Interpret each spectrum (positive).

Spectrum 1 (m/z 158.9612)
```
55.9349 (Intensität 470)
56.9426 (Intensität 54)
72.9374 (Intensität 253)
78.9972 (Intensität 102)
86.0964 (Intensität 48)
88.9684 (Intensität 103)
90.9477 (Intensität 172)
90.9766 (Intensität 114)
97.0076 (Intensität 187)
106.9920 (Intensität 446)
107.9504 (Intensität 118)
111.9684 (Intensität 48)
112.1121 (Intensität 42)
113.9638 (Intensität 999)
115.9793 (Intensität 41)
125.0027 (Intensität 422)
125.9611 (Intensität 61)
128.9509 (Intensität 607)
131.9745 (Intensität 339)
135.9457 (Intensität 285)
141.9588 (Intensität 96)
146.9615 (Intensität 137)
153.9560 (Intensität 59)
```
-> Likely inorganic or metal-containing ion. It comes off at 2.5 min.

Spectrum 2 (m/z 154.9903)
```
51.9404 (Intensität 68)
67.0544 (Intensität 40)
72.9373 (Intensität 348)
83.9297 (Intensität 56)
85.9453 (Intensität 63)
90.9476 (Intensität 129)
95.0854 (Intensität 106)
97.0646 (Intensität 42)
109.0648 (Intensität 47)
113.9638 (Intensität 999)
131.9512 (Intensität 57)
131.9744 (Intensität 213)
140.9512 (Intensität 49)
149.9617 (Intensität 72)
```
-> Likely inorganic or metal-containing ion. It comes off at 2.7 min.

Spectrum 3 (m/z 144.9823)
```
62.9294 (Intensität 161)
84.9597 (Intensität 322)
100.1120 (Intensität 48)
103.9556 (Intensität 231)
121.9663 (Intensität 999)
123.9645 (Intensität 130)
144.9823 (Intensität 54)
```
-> Likely inorganic or metal-containing ion. It comes off at 2.6 min.

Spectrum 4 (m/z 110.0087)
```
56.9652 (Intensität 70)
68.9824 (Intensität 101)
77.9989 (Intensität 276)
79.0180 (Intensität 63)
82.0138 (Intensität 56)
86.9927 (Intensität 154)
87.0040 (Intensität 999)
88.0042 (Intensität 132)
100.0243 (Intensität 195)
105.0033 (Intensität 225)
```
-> Reads as magnesium adduct ion (MgC3H4NO2+). It comes off at 2.7 min.

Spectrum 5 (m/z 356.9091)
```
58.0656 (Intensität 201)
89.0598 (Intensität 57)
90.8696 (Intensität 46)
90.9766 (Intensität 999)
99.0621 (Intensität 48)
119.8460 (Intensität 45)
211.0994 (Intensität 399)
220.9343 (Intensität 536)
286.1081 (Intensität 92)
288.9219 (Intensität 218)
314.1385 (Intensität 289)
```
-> Small ions: 89.0598 C4H9O2+, 58.0656 C3H8N+. It comes off at 2.5 min.

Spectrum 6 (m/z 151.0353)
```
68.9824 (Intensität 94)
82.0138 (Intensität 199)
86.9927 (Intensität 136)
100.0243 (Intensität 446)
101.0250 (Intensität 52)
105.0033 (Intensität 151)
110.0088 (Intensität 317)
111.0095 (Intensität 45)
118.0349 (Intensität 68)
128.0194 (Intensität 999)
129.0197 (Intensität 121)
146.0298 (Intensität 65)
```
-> Reads as magnesium adduct ion (MgC5H7N2O2+). It comes off at 2.7 min.

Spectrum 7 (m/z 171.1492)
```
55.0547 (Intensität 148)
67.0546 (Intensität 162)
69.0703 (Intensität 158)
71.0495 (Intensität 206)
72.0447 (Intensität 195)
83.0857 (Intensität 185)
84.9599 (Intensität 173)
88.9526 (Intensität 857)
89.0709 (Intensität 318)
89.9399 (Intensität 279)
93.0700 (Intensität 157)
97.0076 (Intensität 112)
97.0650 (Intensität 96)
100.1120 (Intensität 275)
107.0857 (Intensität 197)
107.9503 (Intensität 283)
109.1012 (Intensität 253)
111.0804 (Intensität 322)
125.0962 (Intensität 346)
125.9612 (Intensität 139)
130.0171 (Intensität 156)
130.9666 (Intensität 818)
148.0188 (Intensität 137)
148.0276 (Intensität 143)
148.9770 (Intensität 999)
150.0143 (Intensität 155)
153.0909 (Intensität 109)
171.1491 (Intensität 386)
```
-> Best ion formula, uncertain: C9H19N2O+. Some main peaks are unassigned, so the spectrum may be mixed. It comes off at 2.6 min.

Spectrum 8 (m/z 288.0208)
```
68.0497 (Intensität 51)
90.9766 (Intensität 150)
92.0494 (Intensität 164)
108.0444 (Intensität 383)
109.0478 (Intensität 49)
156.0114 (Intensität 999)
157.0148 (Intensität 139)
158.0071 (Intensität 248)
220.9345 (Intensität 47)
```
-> Tentatively Cc1onc(NS(=O)(=O)c2ccc(N)cc2)c1Cl (C10H10ClN3O3S, [M+H]+). It comes off at 2.9 min.
Peak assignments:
  m/z 156.0114 C6H6NO2S+ (loss of C4H5ClN2O)
  m/z 108.0444 C6H6NO+ (loss of C4H5ClN2O2S)
  m/z 92.0494 C6H6N+ (loss of C4H5ClN2O3S)
  m/z 68.0497 C4H6N+
Structure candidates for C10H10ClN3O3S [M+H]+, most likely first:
  Cc1onc(NS(=O)(=O)c2ccc(N)cc2)c1Cl, p=0.67
  something else, p=0.33

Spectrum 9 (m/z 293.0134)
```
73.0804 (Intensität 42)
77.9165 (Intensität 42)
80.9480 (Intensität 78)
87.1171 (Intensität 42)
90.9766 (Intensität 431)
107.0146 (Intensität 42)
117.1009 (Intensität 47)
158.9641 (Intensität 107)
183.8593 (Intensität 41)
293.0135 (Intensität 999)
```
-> Composition C9H10N4NaO2S2+; not identified further. This ion alone may not settle the call. It comes off at 2.6 min.

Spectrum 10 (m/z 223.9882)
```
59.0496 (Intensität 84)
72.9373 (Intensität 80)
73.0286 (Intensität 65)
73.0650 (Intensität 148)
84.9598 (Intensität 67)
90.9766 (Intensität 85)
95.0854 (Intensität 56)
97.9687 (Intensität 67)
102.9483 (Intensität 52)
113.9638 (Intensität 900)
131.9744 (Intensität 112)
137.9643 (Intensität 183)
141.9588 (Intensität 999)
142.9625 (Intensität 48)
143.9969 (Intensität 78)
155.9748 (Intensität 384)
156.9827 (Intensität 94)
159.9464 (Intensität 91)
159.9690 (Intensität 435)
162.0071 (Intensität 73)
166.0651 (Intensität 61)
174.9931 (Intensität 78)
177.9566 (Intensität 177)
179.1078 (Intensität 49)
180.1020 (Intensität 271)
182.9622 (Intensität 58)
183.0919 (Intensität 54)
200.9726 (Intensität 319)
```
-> Likely inorganic or metal-containing ion. It comes off at 2.8 min.

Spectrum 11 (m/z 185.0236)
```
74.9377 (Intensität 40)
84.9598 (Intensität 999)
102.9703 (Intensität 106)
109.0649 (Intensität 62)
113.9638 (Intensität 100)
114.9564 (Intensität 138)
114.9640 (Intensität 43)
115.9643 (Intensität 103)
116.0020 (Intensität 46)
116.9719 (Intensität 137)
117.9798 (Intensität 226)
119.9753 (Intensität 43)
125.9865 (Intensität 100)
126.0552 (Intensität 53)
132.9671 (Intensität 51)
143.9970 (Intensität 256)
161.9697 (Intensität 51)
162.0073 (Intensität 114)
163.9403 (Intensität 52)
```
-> Likely inorganic or metal-containing ion. It comes off at 2.5 min.

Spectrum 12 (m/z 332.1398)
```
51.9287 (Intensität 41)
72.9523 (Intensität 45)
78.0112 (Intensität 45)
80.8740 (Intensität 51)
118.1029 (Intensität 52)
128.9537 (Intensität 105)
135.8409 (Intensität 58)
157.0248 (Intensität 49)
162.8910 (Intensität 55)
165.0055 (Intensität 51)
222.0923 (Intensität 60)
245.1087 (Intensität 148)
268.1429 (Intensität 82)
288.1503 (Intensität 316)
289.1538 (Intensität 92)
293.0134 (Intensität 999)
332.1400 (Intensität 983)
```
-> C17H19FN3O3+; most likely C17H18FN3O3 as [M+H]+. No structure assigned. It comes off at 2.6 min.

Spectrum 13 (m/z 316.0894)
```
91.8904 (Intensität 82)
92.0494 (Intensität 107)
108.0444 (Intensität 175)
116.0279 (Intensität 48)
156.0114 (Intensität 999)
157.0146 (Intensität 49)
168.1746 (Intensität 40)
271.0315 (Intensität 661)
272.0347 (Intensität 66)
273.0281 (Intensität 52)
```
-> Precursor loses C2H7N to 271.0315. Small ions: 108.0444 C6H6NO+, 92.0494 C6H6N+. It comes off at 2.6 min.

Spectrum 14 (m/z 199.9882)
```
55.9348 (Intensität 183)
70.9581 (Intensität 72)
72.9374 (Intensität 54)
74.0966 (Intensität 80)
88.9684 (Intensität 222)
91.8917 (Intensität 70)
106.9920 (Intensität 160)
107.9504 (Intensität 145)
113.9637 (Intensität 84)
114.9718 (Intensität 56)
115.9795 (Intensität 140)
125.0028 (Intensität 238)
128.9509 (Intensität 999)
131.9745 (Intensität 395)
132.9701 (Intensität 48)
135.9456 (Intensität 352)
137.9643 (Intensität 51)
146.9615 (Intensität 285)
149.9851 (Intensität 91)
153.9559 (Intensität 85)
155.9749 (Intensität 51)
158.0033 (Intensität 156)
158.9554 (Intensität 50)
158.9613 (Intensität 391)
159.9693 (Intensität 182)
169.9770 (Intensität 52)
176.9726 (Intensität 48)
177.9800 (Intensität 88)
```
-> Likely inorganic or metal-containing ion. It comes off at 2.5 min.

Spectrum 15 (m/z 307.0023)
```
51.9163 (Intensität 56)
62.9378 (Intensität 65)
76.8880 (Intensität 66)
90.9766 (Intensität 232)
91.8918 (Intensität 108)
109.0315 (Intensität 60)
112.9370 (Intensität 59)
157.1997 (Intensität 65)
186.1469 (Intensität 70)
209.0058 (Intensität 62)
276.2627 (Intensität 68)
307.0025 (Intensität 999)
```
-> Composition C10H9ClN4NaO2S+; not identified further. This ion alone may not settle the call. It comes off at 2.9 min.

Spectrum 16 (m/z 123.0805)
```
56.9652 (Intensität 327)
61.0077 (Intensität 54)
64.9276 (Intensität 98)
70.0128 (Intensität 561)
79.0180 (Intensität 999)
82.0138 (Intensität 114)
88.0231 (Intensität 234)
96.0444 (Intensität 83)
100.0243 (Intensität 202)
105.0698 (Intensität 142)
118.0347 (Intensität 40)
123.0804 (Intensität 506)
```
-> C8H11O+; most likely C8H10O as [M+H]+. No structure assigned. It comes off at 2.8 min.

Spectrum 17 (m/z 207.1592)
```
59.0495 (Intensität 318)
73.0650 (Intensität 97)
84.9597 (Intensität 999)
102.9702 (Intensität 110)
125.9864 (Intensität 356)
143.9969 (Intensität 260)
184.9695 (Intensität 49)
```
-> C10H23O4+; most likely C10H22O4 as [M+H]+. No structure assigned. Some main peaks are unassigned, so the spectrum may be mixed. It comes off at 2.7 min.

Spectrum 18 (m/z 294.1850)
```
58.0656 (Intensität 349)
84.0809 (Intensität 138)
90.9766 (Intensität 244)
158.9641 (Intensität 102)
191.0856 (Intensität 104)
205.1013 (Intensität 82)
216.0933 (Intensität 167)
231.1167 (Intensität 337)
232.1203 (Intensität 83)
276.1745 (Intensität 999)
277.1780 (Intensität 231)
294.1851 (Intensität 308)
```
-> [M+H]+ of C20H23NO, probably E-10-Hydroxyamitriptyline, CN(C)CCC=C1c2ccccc2CC(O)c2ccccc21. It comes off at 3.0 min.
Peak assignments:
  m/z 294.1851 precursor
  m/z 276.1745 C20H22N+ (loss of H2O)
  m/z 231.1167 C18H15+ (loss of C2H9NO)
  m/z 216.0933 C17H12+•
  m/z 205.1013 C16H13+ (loss of C4H11NO)
  m/z 191.0856 C15H11+ (loss of C5H13NO)
  m/z 84.0809 C5H10N+
  m/z 58.0656 C3H8N+ dimethyliminium
Structure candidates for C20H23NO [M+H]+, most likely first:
  E-10-Hydroxyamitriptyline, CN(C)CCC=C1c2ccccc2CC(O)c2ccccc21, p=0.72
  CN(C)CCCC1(O)c2ccccc2C=Cc2ccccc21, p=0.05
  something else, p=0.23

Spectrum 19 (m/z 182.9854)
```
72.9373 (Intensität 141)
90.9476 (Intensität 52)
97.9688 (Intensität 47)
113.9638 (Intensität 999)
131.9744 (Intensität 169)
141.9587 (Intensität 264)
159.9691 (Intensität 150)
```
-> Likely inorganic or metal-containing ion. It comes off at 2.8 min.

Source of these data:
Acquired on: Q Exactive
Preparation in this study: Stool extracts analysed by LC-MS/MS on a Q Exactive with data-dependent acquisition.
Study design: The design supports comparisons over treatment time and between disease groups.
Run type: pooled QC
Data set: Untargeted Metabolomics Samples UCSD
